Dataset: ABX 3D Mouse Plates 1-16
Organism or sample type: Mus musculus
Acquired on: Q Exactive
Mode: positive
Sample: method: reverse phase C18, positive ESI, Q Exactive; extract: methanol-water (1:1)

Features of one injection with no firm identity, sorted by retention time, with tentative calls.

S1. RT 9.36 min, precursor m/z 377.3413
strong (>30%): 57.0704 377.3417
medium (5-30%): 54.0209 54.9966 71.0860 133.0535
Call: Likely formula C25H44O2 ([M+H]+, ion C25H45O2+). Confidence 0.77.
Candidates for C25H44O2 [M+H]+, with the chance of each: 0.26 5-Nonadecylresorcinol, CCCCCCCCCCCCCCCCCCCc1cc(O)cc(O)c1; 0.05 2-(5,5-dimethylhexyl)-4-(7,7-dimethylnonyl)benzene-1,3-diol, CCC(C)(C)CCCCCCc1ccc(O)c(CCCCC(C)(C)C)c1O; 0.04 CC(C)(C)CCCCCCc1c(O)cc(O)cc1CCCCCC(C)(C)C; 0.65 none of these
Peaks: 57.0704 = C4H9+; 71.0860 = C5H11+; 377.3417 = precursor

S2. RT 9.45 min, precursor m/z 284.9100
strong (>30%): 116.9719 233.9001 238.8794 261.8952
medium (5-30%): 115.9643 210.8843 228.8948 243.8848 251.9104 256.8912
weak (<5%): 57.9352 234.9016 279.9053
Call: Likely inorganic or metal-containing ion. Confidence 0.80.

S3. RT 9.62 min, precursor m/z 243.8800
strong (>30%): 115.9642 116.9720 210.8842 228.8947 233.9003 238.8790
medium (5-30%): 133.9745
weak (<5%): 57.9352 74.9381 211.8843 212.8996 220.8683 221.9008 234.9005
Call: Likely inorganic or metal-containing ion. Confidence 0.80.

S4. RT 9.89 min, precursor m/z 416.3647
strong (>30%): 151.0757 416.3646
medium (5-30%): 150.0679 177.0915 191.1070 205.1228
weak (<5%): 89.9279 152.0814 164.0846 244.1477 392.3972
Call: Tentative formulas, best first: C24H51NO2P+ 0.14.

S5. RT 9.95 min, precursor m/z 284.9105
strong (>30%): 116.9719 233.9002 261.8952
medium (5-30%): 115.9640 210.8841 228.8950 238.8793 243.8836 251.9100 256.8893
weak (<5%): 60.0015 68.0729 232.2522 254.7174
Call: Likely inorganic or metal-containing ion. Confidence 0.80.

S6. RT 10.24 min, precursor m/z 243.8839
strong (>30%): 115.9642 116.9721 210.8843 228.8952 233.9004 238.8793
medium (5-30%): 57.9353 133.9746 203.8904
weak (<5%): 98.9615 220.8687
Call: Likely inorganic or metal-containing ion. Confidence 0.80.

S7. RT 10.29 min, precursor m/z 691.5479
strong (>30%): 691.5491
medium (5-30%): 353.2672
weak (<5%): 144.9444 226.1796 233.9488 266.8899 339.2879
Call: Tentative composition C40H76NaO7+. A better scan would help confirm this. Confidence 0.81.
Peaks: 339.2879 = C19H40NaO3+; 353.2672 = C19H38NaO4+; 691.5491 = precursor

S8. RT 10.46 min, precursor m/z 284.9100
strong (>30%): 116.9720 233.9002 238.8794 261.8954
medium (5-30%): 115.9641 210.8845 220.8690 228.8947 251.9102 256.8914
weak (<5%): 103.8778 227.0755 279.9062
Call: Likely inorganic or metal-containing ion. Confidence 0.80.

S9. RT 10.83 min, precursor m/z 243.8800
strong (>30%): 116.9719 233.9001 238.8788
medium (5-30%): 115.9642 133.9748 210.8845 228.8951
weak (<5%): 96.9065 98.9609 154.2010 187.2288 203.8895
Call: Likely inorganic or metal-containing ion. Confidence 0.80.

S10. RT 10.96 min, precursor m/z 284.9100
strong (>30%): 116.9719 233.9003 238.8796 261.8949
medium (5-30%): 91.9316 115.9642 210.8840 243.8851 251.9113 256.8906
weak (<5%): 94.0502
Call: Likely inorganic or metal-containing ion. Confidence 0.80.

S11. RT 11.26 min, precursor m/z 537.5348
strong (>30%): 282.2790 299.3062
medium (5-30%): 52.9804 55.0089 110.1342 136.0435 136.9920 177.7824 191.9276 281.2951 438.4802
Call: [M+H]+ of C34H68N2O2; a weak lead is N-[2-(hexadecanoylamino)ethyl]hexadecanamide, CCCCCCCCCCCCCCCC(=O)NCCNC(=O)CCCCCCCCCCCCCCC or something close to it. Class: Fatty Acyls. Confidence 0.53.
Candidates for C34H68N2O2 [M+H]+, with the chance of each: 0.53 N-[2-(hexadecanoylamino)ethyl]hexadecanamide, CCCCCCCCCCCCCCCC(=O)NCCNC(=O)CCCCCCCCCCCCCCC; 0.04 2-hexyl-N-[2-(2-hexyldecanoylamino)ethyl]decanamide, CCCCCCCCC(CCCCCC)C(=O)NCCNC(=O)C(CCCCCC)CCCCCCCC; 0.43 none of these
Peaks: 281.2951 = C18H37N2+; 282.2790 = C18H36NO+; 299.3062 = C18H39N2O+

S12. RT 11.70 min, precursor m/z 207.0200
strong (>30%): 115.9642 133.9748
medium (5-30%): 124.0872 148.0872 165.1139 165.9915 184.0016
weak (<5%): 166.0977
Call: No confident match or formula.

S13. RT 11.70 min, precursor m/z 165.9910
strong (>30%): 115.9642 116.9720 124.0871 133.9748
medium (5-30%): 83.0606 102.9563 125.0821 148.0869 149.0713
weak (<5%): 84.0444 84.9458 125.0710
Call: Likely inorganic or metal-containing ion. Confidence 0.80.

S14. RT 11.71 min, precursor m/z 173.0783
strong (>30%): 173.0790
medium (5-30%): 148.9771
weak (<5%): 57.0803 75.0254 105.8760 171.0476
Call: Likely inorganic or metal-containing ion. A better scan would help confirm this. Confidence 0.78.

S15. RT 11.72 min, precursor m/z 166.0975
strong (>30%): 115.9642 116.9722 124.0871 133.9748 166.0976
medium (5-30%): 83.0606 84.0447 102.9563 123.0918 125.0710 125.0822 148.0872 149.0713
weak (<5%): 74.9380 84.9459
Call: Composition C8H12N3O+; not identified further. A better scan would help confirm this. Much of the strong signal is not assigned to this ion.

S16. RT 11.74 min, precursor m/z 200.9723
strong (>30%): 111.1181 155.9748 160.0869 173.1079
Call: Likely inorganic or metal-containing ion. A better scan would help confirm this. Confidence 0.78.

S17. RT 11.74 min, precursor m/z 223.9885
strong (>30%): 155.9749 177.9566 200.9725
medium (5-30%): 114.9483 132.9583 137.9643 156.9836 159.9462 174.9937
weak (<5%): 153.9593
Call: Likely inorganic or metal-containing ion. Confidence 0.80.

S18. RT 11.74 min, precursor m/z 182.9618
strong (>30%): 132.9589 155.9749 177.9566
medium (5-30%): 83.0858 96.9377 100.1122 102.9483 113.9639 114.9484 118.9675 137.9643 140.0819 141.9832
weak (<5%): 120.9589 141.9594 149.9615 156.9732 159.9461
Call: Likely inorganic or metal-containing ion. Confidence 0.80.

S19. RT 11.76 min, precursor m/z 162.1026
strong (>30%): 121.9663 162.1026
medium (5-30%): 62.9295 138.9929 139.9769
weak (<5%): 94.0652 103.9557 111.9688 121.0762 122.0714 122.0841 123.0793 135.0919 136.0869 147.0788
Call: Composition C9H12N3+; not identified further. A better scan would help confirm this.

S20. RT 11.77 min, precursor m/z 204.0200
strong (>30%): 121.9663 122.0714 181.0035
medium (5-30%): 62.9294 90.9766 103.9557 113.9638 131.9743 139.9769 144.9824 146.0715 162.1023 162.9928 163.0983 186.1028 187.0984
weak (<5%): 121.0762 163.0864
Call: Likely metal adduct ion. Confidence 0.71.

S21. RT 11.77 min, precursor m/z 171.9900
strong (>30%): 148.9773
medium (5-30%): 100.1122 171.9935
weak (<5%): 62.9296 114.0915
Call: Likely inorganic or metal-containing ion. Confidence 0.80.

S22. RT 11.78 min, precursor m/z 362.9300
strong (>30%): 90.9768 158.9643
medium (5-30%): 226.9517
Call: Reads as salt cluster ion (C2H9O10SNa6+). Confidence 0.97.

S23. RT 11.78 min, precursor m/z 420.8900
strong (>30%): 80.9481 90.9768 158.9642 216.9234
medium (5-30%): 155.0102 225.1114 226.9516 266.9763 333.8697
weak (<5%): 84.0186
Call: Likely inorganic or metal-containing ion. Confidence 0.80.

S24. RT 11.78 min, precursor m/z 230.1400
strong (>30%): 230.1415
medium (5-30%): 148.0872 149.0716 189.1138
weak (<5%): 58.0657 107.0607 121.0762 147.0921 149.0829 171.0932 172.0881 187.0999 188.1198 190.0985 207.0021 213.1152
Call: Composition C12H16N5+; not identified further. Class: Diazines. A better scan would help confirm this. Confidence 0.97.
Peaks: 58.0657 = C3H8N+; 107.0607 = C6H7N2+; 147.0921 = C9H11N2+ (loss of C3H5N3); 148.0872 = C8H10N3+ (loss of C4H6N2); 149.0829 = C7H9N4+ (loss of C5H7N); 172.0881 = C10H10N3+ (loss of C2H6N2); 189.1138 = C10H13N4+ (loss of C2H3N); 230.1415 = precursor

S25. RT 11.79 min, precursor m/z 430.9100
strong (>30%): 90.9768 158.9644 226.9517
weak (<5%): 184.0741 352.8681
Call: Likely inorganic or metal-containing ion. Confidence 0.80.
